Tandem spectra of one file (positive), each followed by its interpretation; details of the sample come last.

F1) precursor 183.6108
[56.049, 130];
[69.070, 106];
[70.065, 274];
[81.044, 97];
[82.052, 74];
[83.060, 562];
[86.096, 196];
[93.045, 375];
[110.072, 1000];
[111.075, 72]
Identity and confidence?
No formula scored well. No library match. Observed at 5.3 min.

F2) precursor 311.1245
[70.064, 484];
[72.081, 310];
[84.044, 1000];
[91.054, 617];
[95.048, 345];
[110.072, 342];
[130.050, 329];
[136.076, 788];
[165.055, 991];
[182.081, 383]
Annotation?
Assigned ions: 165.055 C9H9O3+, 84.044 C4H6NO+. Likely Glutamyltyrosine, NC(CCC(=O)NC(Cc1ccc(O)cc1)C(=O)O)C(=O)O or a close isomer (C14H18N2O6, [M+H]+). Observed at 5.4 min.
Candidates for C14H18N2O6 [M+H]+, with the chance of each: Glutamyltyrosine, NC(CCC(=O)NC(Cc1ccc(O)cc1)C(=O)O)C(=O)O, p=41%; alpha-Glutamyl-Tyrosine, NC(CCC(=O)O)C(=O)NC(Cc1ccc(O)cc1)C(=O)O, p=23%; tyrosylglutamic acid, NC(Cc1ccc(O)cc1)C(=O)NC(CCC(=O)O)C(=O)O, p=5%; other, p=31%

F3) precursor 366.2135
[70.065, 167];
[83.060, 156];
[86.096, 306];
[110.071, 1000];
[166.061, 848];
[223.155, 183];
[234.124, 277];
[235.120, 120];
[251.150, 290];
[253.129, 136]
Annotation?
Fragments: 251.150 C12H19N4O2+, 234.124 C12H16N3O2+, 223.155 C11H19N4O+, 166.061 C7H8N3O2+, 110.071 C5H8N3+, 86.096 C5H12N+. [M+H]+ of C17H27N5O4; a weak lead is CC(C)CC(N)C(=O)NC(Cc1cnc[nH]1)C(=O)N1CCCC1C(=O)O or something close to it. Observed at 5.3 min.
Candidates for C17H27N5O4 [M+H]+, with the chance of each: CC(C)CC(N)C(=O)NC(Cc1cnc[nH]1)C(=O)N1CCCC1C(=O)O, p=39%; CCC(C)C(N)C(=O)NC(Cc1cnc[nH]1)C(=O)N1CCCC1C(=O)O, p=17%; other, p=44%

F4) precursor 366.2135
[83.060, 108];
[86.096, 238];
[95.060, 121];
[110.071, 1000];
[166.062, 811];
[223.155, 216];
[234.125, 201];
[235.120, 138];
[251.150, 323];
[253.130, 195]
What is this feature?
[M+H]+ of C17H27N5O4; a weak lead is CC(C)CC(N)C(=O)NC(Cc1cnc[nH]1)C(=O)N1CCCC1C(=O)O or something close to it. Observed at 5.3 min.
Candidates for C17H27N5O4 [M+H]+, with the chance of each: CC(C)CC(N)C(=O)NC(Cc1cnc[nH]1)C(=O)N1CCCC1C(=O)O, p=39%; CCC(C)C(N)C(=O)NC(Cc1cnc[nH]1)C(=O)N1CCCC1C(=O)O, p=17%; other, p=44%

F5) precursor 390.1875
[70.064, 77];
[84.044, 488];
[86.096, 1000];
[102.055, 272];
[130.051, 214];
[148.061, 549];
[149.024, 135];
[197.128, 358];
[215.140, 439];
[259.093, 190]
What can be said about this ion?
[M+H]+ of C16H27N3O8; a weak lead is Glu-Leu-Glu, CC(C)CC(NC(=O)C(N)CCC(=O)O)C(=O)NC(CCC(=O)O)C(=O)O or something close to it. Class: Polypeptides. Observed at 5.3 min.
Candidates for C16H27N3O8 [M+H]+, with the chance of each: Glu-Leu-Glu, CC(C)CC(NC(=O)C(N)CCC(=O)O)C(=O)NC(CCC(=O)O)C(=O)O, p=61%; Glu-Ile-Glu, CCC(C)C(NC(=O)C(N)CCC(=O)O)C(=O)NC(CCC(=O)O)C(=O)O, p=4%; other, p=35%

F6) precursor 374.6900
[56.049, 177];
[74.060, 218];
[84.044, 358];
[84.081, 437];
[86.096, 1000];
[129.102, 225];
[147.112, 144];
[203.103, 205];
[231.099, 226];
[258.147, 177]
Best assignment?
Low-mass fragments fit 129.102 C6H13N2O+, 86.096 C5H12N+, 84.081 C5H10N+, 84.044 C4H6NO+, 74.060 C3H8NO+, 56.049 C3H6N+. Possible markers: 86.096 (leucine or isoleucine immonium), 84.081 (lysine or pipecolate immonium), 84.044 (glutamate or glutamine fragment). No formula scored well. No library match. Observed at 5.3 min.

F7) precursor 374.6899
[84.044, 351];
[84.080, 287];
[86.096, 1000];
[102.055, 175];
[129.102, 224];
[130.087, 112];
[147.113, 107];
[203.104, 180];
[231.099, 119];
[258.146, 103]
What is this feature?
Low-mass fragments fit 147.113 C6H15N2O2+, 130.087 C6H12NO2+, 129.102 C6H13N2O+, 102.055 C4H8NO2+, 86.096 C5H12N+, 84.080 C5H10N+, 84.044 C4H6NO+. Possible markers: 86.096 (leucine or isoleucine immonium), 84.080 (lysine or pipecolate immonium), 84.044 (glutamate or glutamine fragment). No formula scored well. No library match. Observed at 5.3 min.

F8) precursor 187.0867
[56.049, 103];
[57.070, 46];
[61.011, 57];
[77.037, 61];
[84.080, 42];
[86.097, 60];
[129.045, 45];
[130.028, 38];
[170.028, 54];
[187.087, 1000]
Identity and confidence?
Tentative composition C11H11N2O+. A better scan would help confirm this. Observed at 5.3 min.

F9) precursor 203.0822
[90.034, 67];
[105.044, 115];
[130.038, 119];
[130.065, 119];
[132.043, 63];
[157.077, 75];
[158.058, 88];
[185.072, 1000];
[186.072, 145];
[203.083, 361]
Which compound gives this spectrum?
Precursor loses H2O to 185.072. Tentatively Vasicinone, O=c1c2ccccc2nc2n1CCC2O (C11H10N2O2, [M+H]+). A better scan would help confirm this. Observed at 5.3 min.
Candidates for C11H10N2O2 [M+H]+, with the chance of each: Vasicinone, O=c1c2ccccc2nc2n1CCC2O, p=56%; other, p=44%

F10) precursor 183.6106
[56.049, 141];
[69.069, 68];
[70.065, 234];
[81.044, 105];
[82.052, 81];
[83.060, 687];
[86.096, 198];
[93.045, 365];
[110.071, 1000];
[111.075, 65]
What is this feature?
No formula scored well. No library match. Observed at 5.3 min.

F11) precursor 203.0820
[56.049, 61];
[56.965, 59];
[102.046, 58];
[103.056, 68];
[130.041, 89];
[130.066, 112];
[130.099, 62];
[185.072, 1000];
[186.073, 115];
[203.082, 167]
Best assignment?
Precursor loses H2O to 185.072. Fragments: 130.066 C9H8N+, 56.049 C3H6N+. The ion is C11H11N2O2+. Observed at 5.3 min.

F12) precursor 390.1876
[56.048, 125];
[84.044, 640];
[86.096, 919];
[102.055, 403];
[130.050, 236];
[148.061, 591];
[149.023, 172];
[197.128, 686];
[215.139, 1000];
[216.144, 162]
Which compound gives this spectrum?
Fragment formulas: 215.139 C10H19N2O3+, 197.128 C10H17N2O2+, 86.096 C5H12N+, 84.044 C4H6NO+. [M+H]+ of C16H27N3O8; a weak lead is Glu-Leu-Glu, CC(C)CC(NC(=O)C(N)CCC(=O)O)C(=O)NC(CCC(=O)O)C(=O)O or something close to it. Class: Polypeptides. Observed at 5.3 min.
Candidates for C16H27N3O8 [M+H]+, with the chance of each: Glu-Leu-Glu, CC(C)CC(NC(=O)C(N)CCC(=O)O)C(=O)NC(CCC(=O)O)C(=O)O, p=61%; Glu-Ile-Glu, CCC(C)C(NC(=O)C(N)CCC(=O)O)C(=O)NC(CCC(=O)O)C(=O)O, p=4%; other, p=35%

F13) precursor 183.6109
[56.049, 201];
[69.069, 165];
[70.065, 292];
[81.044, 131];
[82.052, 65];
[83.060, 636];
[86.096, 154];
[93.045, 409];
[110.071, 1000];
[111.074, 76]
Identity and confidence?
No formula scored well. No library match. Observed at 5.3 min.

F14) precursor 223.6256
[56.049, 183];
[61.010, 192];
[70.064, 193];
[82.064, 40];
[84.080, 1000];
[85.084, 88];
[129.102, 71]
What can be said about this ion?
No formula scored well. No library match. Observed at 5.3 min.

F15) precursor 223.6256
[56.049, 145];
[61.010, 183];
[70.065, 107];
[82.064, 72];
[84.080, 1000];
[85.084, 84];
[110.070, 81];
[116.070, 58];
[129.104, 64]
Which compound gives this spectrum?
No formula scored well. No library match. Observed at 5.3 min.

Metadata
Organism: Pseudomonas aeruginosa
Instrument: timsTOF Pro
Study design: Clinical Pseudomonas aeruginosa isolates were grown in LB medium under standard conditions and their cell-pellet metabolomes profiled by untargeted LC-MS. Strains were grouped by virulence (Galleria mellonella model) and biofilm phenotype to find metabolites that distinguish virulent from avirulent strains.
Sample: extract: methanol; strain: isolate F1959; method: reversed-phase C18 LC-MS, ESI positive, timsTOF Pro; medium: LB medium; time: grown to OD600 about 2; material: bacterial cell pellet
Title: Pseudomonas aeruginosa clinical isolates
